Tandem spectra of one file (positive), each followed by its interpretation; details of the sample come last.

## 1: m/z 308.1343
over 50%: m/z 84.081 [C5H10N+] 308.133 [C12H22NO8+ precursor]
15 to 50%: m/z 290.123 [C12H20NO7+ loss of H2O] 272.113 [C12H18NO6+ loss of 2 H2O] 130.086 [C6H12NO2+ loss of C6H10O6] 81.034 [C5H5O+] 242.102 [C11H16NO5+ loss of CH6O3] 158.081 [C7H12NO3+ loss of C5H10O5] 128.071 [C6H10NO2+ loss of C6H12O6] 289.139
Likely formula C12H21NO8 ([M+H]+, ion C12H22NO8+). Confidence 0.72. RT = 0.3 min

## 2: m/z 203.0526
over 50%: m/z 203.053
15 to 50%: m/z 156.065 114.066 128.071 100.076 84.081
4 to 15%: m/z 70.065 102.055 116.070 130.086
Unknown. RT = 0.3 min

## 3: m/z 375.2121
over 50%: m/z 375.214 [C17H31N2O7+ precursor]
15 to 50%: m/z 84.081 [C5H10N+] 285.180 [C14H25N2O4+ loss of C3H6O3]
4 to 15%: m/z 130.086 [C6H12NO2+] 128.070 [C6H10NO2+] 340.104 81.034 [C5H5O+]
up to 4%: m/z 72.081 [C4H10N+] 86.097 [C5H12N+] 84.044 [C4H6NO+]
Ion formula probably C17H31N2O7+. This ion alone may not settle the call. Confidence 0.65. RT = 0.4 min

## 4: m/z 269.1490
over 50%: m/z 84.081 [C5H10N+ loss of C8H11NO4] 269.150 [C13H21N2O4+ precursor] 140.071 [C7H10NO2+ loss of C6H11NO2]
15 to 50%: m/z 130.086 [C6H12NO2+ loss of C7H9NO2] 110.071
4 to 15%: m/z 224.056 224.127 252.086 251.101 252.051
Ion formula probably C13H21N2O4+. This ion alone may not settle the call. Confidence 0.59. RT = 0.4 min

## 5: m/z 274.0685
over 50%: m/z 84.081 [C5H10N+ loss of C7H3NaO5]
15 to 50%: m/z 70.065 [C4H8N+] 130.086 183.113 72.081 [C4H10N+] 175.119 256.120 226.072
4 to 15%: m/z 215.140 274.065
Ion formula probably C12H13NNaO5+. This ion alone may not settle the call. Confidence 0.61. RT = 0.3 min

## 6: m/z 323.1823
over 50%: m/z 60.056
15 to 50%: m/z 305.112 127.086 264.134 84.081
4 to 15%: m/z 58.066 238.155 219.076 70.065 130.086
Small ions: 130.086 C6H12NO2+, 127.086 C6H11N2O+, 84.081 C5H10N+, 70.065 C4H8N+, 58.066 C3H8N+. Possible markers: 84.081 (lysine or pipecolate immonium). RT = 0.4 min

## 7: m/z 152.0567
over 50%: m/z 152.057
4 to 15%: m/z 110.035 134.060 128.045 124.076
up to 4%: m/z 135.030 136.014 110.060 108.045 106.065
Ion formula C5H6N5O+; adduct and structure open. RT = 0.4 min

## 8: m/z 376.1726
over 50%: m/z 376.171 [C15H26N3O8+ precursor]
4 to 15%: m/z 286.139 [C12H20N3O5+ loss of C3H6O3] 84.081 [C5H10N+] 72.045 [C3H6NO+] 111.044 [C6H7O2+] 227.104 [C10H15N2O4+ loss of C5H11NO4] 214.095 [C9H14N2O4+•]
up to 4%: m/z 130.086 [C6H12NO2+] 305.135 [C12H21N2O7+ loss of C3H5NO] 129.102 [C6H13N2O+]
Ion formula probably C15H26N3O8+. This scan alone may not settle the call. Confidence 0.66. RT = 0.3 min

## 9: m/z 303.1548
over 50%: m/z 303.155 [C13H23N2O6+ precursor] 213.123 [C10H17N2O3+ loss of C3H6O3]
4 to 15%: m/z 123.092 [C7H11N2+ loss of C6H12O6] 84.081 [C5H10N+]
Ion formula probably C13H23N2O6+. This scan alone may not settle the call. Confidence 0.72. RT = 0.3 min.
Candidates for C13H22N2O6 [M+H]+, with the chance of each: Palythinol, COC1=C(NC(C)CO)CC(O)(CO)CC1=NCC(=O)O, p=10% | COC1=C(NCCO)CC(O)(CO)CC1=[N+](C)CC(=O)[O-], p=4% | none of these, p=86%

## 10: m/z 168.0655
over 50%: m/z 168.065 [C8H10NO3+ precursor]
15 to 50%: m/z 109.076 95.060 96.044 [C5H6NO+ loss of C3H4O2] 138.055 [C7H8NO2+ loss of CH2O]
4 to 15%: m/z 122.060 [C7H8NO+ loss of CH2O2] 150.055 [C8H8NO2+ loss of H2O] 126.055 [C6H8NO2+ loss of C2H2O] 140.071 [C7H10NO2+ loss of CO] 125.071
Ion formula probably C8H10NO3+. Confidence 0.70. RT = 0.4 min

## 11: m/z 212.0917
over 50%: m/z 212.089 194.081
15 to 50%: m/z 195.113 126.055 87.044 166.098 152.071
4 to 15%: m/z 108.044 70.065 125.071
Mass differences fit H2O to 194.081, C2H4O2 to 152.071. Small ions: 166.098 C8H12N3O+, 152.071 C8H10NO2+, 126.055 C6H8NO2+, 108.044 C6H6NO+, 87.044 C4H7O2+, 70.065 C4H8N+. Possible markers: 70.065 (proline immonium). RT = 0.4 min

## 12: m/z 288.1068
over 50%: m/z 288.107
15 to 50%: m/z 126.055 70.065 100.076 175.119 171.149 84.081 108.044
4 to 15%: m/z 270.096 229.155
Mass differences fit H2O to 270.096, C6H10O5 to 126.055, C6H12O6 to 108.044. Formula candidates: C12H18NO7+ 0.89. The first would be C12H17NO7 as [M+H]+. Under C12H18NO7+: fragment formulas: 270.096 C12H16NO6+, 126.055 C6H8NO2+, 108.044 C6H6NO+, 100.076 C5H10NO+, 84.081 C5H10N+, 70.065 C4H8N+. RT = 0.3 min

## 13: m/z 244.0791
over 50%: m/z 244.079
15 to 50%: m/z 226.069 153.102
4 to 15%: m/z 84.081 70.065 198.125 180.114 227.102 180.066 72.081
Likely formula C8H15NO6 ([M+Na]+, ion C8H15NNaO6+). RT = 0.3 min

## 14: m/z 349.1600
over 50%: m/z 349.159 [C14H25N2O8+ precursor]
15 to 50%: m/z 259.129 [C11H19N2O5+ loss of C3H6O3] 84.081 [C5H10N+]
4 to 15%: m/z 130.086 [C6H12NO2+] 333.069 169.096 [C8H13N2O2+ loss of C6H12O6]
up to 4%: m/z 128.071 [C6H10NO2+] 70.065 [C4H8N+] 147.113 [C6H15N2O2+] 330.316
Ion formula probably C14H25N2O8+. This ion alone may not settle the call. Confidence 0.71. RT = 0.3 min

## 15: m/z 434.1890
over 50%: m/z 434.189 [C17H32N5O4S2+ precursor]
15 to 50%: m/z 169.097 [C8H13N2O2+] 201.069 72.081 [C4H10N+] 127.087 [C6H11N2O+]
4 to 15%: m/z 323.157 [C12H27N4O2S2+ loss of C5H5NO2] 70.065 [C4H8N+] 416.180 [C17H30N5O3S2+ loss of H2O] 112.112 [C7H14N+] 306.130 [C12H24N3O2S2+ loss of C5H8N2O2]
Likely formula C17H31N5O4S2 ([M+H]+, ion C17H32N5O4S2+). Confidence 0.87. RT = 0.4 min

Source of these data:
Organism: Mus musculus
Acquired on: Q Exactive
Material: feces
Method: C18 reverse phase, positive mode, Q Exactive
Social defeat: SD
Strain: C57BL/6N
Latitude and longitude as deposited: 40.10 N, 107.25 W
Treatment: vehicle (borate-buffered saline)
Setting: normal light:dark cycle
Time: day 62
Title: ONR Primary - Stool
MassIVE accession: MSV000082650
